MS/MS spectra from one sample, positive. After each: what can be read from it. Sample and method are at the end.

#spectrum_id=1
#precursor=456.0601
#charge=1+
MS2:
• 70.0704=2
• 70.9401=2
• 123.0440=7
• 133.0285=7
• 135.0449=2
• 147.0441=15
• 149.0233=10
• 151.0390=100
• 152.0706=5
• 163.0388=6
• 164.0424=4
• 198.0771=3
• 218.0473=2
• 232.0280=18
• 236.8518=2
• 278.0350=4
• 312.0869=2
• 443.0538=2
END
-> Fragments with one fitting formula: 123.0440 C7H7O2+. Tentative formulas, best first: C21H15ClN3O7+ 0.24. Eluted at 158 s.

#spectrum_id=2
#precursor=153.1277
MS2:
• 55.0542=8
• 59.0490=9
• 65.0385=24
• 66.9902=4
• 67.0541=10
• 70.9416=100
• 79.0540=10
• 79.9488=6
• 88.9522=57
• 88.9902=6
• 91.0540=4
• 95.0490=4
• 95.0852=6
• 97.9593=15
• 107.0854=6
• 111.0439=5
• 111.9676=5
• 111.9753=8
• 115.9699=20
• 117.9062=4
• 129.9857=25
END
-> C10H17O+; most likely C10H16O as [M+H]+. No structure assigned. Some main peaks are unassigned, so the spectrum may be mixed. Eluted at 154 s.

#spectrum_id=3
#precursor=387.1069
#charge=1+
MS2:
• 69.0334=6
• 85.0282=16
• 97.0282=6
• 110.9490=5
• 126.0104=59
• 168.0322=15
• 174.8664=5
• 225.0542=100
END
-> Mass differences fit C6H10O5 to 225.0542. Fragments with one fitting formula: 97.0282 C5H5O2+, 85.0282 C4H5O2+, 69.0334 C4H5O+. Tentative formulas, best first: C14H20N4O7P+ 0.11; C12H23N2O10S+ 0.09. Eluted at 132 s.

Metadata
Species: Piper
MS platform: Orbitrap ID-X
Preparation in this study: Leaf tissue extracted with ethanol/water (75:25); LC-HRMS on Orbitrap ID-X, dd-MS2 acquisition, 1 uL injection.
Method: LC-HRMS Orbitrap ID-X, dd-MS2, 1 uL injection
Extract: ethanol/water 75:25
Material: leaf
Study: Piper Plants LC-HRMS Screening
Keywords: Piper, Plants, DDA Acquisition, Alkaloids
